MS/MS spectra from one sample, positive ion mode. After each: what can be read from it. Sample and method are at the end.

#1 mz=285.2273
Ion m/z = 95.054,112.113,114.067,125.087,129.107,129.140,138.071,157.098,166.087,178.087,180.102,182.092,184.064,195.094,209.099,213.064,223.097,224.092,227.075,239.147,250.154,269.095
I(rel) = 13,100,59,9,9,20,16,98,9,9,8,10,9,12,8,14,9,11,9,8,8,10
Low-mass fragments fit 129.140 C7H17N2+, 112.113 C7H14N+. tR 163 s.

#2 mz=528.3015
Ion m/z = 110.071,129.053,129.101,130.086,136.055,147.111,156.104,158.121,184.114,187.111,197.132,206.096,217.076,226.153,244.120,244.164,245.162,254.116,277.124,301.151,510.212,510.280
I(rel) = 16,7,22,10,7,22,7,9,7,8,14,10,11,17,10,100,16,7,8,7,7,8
Low-mass fragments fit 147.111 C6H15N2O2+. tR 170 s.

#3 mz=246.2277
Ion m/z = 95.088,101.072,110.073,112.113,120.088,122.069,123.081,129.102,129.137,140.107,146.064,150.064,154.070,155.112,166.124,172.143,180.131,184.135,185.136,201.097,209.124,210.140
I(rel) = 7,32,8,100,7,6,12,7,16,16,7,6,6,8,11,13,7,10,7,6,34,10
Low-mass fragments fit 129.137 C7H17N2+, 101.072 C4H9N2O+. tR 174 s.

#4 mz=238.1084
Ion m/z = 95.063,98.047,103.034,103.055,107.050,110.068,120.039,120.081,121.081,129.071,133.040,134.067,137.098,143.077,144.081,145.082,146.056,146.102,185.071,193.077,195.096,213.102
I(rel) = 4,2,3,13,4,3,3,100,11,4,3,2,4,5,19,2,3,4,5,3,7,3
Ion C12H16NO4+, likely [M+H]+ of C12H15NO4; structure open. Likely class: Carboxylic acids and derivatives. Estimated probability 0.80. tR 180 s.
Peak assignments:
  m/z 103.055 C8H7+ (loss of C4H9NO4)
  m/z 120.081 C8H10N+ (loss of C4H6O4)
  m/z 144.081 C10H10N+ (loss of C2H6O4)

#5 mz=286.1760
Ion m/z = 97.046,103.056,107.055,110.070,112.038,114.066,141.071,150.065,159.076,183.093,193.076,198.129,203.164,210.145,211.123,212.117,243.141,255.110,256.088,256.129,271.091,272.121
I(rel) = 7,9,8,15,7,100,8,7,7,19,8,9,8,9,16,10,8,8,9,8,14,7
Ranked ion formulas (unconfirmed): C13H24N3O4+, score 0.12. tR 185 s.

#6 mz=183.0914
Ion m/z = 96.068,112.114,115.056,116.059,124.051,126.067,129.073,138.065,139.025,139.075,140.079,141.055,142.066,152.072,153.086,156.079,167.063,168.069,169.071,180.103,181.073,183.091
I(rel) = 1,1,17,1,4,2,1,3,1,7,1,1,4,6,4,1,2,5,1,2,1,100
Ion formula C12H11N2+; adduct and structure open. tR 192 s.

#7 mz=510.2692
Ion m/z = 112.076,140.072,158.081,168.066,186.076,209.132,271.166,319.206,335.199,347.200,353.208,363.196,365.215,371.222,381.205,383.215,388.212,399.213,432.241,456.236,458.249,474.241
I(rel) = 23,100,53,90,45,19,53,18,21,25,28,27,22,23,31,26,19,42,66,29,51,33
Precursor loses 3 H2O to 456.236. Ranked ion formulas (unconfirmed): C26H40NO9+, score 0.78; C24H41NNaO9+, score 0.12. The first would be C26H39NO9 as [M+H]+. Assuming C26H40NO9+: fragment formulas: 456.236 C26H34NO6+, 432.241 C24H34NO6+, 399.213 C24H31O5+, 388.212 C22H30NO5+, 381.205 C24H29O4+, 371.222 C23H31O4+, 365.215 C17H33O8+, 363.196 C24H27O3+, 353.208 C23H29O3+, 347.200 C24H27O2+, 335.199 C23H27O2+, 319.206 C23H27O+, 271.166 C18H23O2+, 209.132 C16H17+, 186.076 C8H12NO4+, 168.066 C8H10NO3+, 158.081 C7H12NO3+, 140.072 C7H10NO2+, 112.076 C6H10NO+. tR 193 s.

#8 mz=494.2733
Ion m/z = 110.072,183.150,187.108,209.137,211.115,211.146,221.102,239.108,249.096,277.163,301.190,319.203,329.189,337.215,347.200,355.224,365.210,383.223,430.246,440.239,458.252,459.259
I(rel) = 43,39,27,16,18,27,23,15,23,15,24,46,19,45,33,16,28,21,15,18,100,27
Ion formula probably C26H40NO8+. Estimated probability 0.57. tR 193 s.
Peak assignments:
  m/z 209.137 C9H21O5+
  m/z 211.115 C8H19O6+
  m/z 211.146 C16H19+
  m/z 221.102 C9H17O6+
  m/z 239.108 C16H15O2+
  m/z 249.096 C10H17O7+
  m/z 277.163 C13H25O6+
  m/z 319.203 C23H27O+ (loss of C3H13NO7)
  m/z 329.189 C24H25O+ (loss of C2H15NO7)
  m/z 337.215 C23H29O2+ (loss of C3H11NO6)
  m/z 347.200 C24H27O2+ (loss of C2H13NO6)
  m/z 355.224 C23H31O3+ (loss of C3H9NO5)
  m/z 365.210 C24H29O3+ (loss of C2H11NO5)
  m/z 383.223 C24H31O4+ (loss of C2H9NO4)
  m/z 430.246 C21H36NO8+ (loss of C5H4)
  m/z 458.252 C26H36NO6+ (loss of 2 H2O)

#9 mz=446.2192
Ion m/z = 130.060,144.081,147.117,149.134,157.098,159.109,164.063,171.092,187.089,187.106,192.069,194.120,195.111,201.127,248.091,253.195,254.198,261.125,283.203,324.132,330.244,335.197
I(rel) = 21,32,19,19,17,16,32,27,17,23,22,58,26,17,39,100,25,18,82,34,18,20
Low-mass fragments fit 149.134 C11H17+, 147.117 C11H15+, 144.081 C10H10N+. tR 201 s.

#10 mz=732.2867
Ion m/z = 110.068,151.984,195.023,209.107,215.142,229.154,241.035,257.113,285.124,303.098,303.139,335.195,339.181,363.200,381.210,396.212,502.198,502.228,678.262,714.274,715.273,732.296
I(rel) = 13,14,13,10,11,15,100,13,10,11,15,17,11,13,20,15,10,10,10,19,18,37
Precursor loses H2O to 714.274. Ranked ion formulas (unconfirmed): C40H43N3NaO9+, score 0.16. tR 203 s.

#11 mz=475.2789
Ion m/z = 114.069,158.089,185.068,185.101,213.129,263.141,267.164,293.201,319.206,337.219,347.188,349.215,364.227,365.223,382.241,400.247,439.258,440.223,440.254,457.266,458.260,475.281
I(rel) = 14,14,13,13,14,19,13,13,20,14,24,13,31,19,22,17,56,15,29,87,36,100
Precursor loses H2O to 457.266, 2 H2O to 439.258, C2H5NO2 to 400.247. tR 205 s.

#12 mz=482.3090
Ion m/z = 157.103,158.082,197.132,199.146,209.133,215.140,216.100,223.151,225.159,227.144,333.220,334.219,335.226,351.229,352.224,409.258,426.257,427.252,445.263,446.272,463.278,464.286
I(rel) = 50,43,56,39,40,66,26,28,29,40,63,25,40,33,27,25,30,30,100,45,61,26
Ion formula probably C26H44NO7+. Another ion of the same compound would help confirm this. Estimated probability 0.87. tR 206 s.
Peak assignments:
  m/z 158.082 C7H12NO3+
  m/z 197.132 C15H17+
  m/z 199.146 C15H19+
  m/z 209.133 C16H17+
  m/z 216.100 C13H14NO2+
  m/z 227.144 C16H19O+
  m/z 333.220 C24H29O+ (loss of C2H15NO6)
  m/z 351.229 C24H31O2+ (loss of C2H13NO5)
  m/z 409.258 C23H37O6+ (loss of C3H7NO)

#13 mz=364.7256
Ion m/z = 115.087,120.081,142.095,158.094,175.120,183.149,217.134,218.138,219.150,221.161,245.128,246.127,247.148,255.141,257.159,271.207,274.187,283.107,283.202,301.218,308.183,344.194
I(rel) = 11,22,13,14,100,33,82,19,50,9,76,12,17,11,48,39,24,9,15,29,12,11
Low-mass fragments fit 120.081 C8H10N+, 115.087 C5H11N2O+. Possible markers: 120.081 (phenylalanine immonium). tR 210 s.

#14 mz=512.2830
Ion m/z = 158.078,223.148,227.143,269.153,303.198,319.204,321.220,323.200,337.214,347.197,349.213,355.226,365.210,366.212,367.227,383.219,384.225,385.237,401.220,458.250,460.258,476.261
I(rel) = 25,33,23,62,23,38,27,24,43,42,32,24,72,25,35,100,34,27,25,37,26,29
Precursor loses 2 H2O to 476.261, 3 H2O to 458.250. Ranked ion formulas (unconfirmed): C26H42NO9+, score 0.44; C24H43NNaO9+, score 0.10. tR 214 s.

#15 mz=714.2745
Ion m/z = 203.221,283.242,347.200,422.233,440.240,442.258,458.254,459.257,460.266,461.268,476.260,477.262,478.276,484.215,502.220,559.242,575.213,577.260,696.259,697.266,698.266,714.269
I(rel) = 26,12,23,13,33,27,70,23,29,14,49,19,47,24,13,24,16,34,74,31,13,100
Ranked ion formulas (unconfirmed): C36H44NO14+, score 0.14. tR 219 s.

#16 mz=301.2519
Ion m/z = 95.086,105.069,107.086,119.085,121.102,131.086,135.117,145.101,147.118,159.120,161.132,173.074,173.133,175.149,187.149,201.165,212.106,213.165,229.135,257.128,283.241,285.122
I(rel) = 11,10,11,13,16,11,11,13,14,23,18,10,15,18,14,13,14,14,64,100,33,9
Ion formula C21H33O+; adduct and structure open. Some main peaks are unassigned, so the spectrum may be mixed. tR 220 s.

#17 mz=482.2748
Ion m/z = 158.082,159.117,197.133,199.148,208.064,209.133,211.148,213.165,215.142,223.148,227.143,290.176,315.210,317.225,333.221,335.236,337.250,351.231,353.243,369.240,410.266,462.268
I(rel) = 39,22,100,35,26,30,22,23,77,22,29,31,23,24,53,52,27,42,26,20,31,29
Ranked ion formulas (unconfirmed): C25H40NO8+, score 0.56. Assuming C25H40NO8+: fragment formulas: 369.240 C24H33O3+, 351.231 C24H31O2+, 337.250 C24H33O+, 335.236 C24H31O+, 333.221 C24H29O+, 317.225 C24H29+, 315.210 C24H27+, 290.176 C17H24NO3+, 227.143 C16H19O+, 223.148 C17H19+, 215.142 C15H19O+, 213.165 C16H21+, 211.148 C16H19+, 209.133 C16H17+, 199.148 C15H19+, 197.133 C15H17+, 159.117 C12H15+, 158.082 C7H12NO3+. tR 221 s.

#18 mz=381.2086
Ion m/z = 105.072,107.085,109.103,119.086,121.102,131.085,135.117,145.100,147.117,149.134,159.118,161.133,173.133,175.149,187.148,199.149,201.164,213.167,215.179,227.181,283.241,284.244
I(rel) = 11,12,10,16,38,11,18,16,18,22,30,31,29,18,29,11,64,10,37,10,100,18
Ion formula probably C21H33O4S+. Likely class: Steroids and steroid derivatives. Estimated probability 0.74. tR 230 s.
Peak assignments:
  m/z 105.072 C5H13S+
  m/z 107.085 C8H11+
  m/z 119.086 C9H11+
  m/z 121.102 C9H13+
  m/z 131.085 C10H11+
  m/z 135.117 C10H15+
  m/z 145.100 C11H13+
  m/z 147.117 C11H15+
  m/z 149.134 C11H17+
  m/z 161.133 C12H17+
  m/z 173.133 C13H17+
  m/z 175.149 C13H19+
  m/z 187.148 C14H19+ (loss of C7H14O4S)
  m/z 199.149 C15H19+ (loss of C6H14O4S)
  m/z 201.164 C15H21+ (loss of C6H12O4S)
  m/z 213.167 C13H25S+ (loss of C8H8O4)
  m/z 215.179 C16H23+ (loss of C5H10O4S)
  m/z 283.241 C21H31+ (loss of H2O4S)

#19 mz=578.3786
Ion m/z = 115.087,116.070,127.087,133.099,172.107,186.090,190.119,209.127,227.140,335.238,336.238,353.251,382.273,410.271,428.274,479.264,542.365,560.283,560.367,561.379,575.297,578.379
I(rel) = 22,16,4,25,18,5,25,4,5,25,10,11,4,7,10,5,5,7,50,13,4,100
Precursor loses H2O to 560.367. Low-mass fragments fit 116.070 C5H10NO2+, 115.087 C5H11N2O+. tR 235 s.

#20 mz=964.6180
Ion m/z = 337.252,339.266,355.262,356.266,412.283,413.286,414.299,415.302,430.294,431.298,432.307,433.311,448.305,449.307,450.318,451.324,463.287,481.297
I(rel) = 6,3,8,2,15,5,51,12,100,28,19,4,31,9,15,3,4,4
Ion formula probably C54H87NNaO12+. Another ion of the same compound would help confirm this. Estimated probability 0.53. tR 305 s.

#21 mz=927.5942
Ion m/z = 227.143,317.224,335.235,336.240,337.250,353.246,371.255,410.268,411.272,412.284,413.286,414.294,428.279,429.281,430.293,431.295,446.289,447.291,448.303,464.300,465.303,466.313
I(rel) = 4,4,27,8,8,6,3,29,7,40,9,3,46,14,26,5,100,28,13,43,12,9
Ion formula probably C52H83N2O12+. Likely class: Steroids and steroid derivatives. Estimated probability 0.86. tR 327 s.
Peak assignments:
  m/z 410.268 C26H36NO3+
  m/z 412.284 C26H38NO3+
  m/z 428.279 C26H38NO4+
  m/z 430.293 C26H40NO4+
  m/z 446.289 C26H40NO5+
  m/z 464.300 C26H42NO6+

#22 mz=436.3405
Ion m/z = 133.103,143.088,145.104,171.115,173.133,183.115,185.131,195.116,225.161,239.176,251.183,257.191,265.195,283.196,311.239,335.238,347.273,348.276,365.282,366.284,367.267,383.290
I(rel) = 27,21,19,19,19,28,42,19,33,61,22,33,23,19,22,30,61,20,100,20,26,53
Ion formula probably C26H46NO4+. Estimated probability 0.55. tR 328 s.
Peak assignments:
  m/z 133.103 C10H13+
  m/z 171.115 C13H15+
  m/z 173.133 C13H17+
  m/z 183.115 C14H15+
  m/z 185.131 C14H17+
  m/z 195.116 C15H15+
  m/z 225.161 C17H21+
  m/z 347.273 C26H35+ (loss of H11NO4)
  m/z 365.282 C26H37O+ (loss of H9NO3)
  m/z 383.290 C26H39O2+ (loss of 2 H2O + NH3)

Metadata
Source given for the study: animalia
Mass spectrometer: maXis
Preparation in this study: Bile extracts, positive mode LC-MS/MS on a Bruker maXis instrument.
Method: positive mode LC-MS/MS, maXis
Material: bile
Study: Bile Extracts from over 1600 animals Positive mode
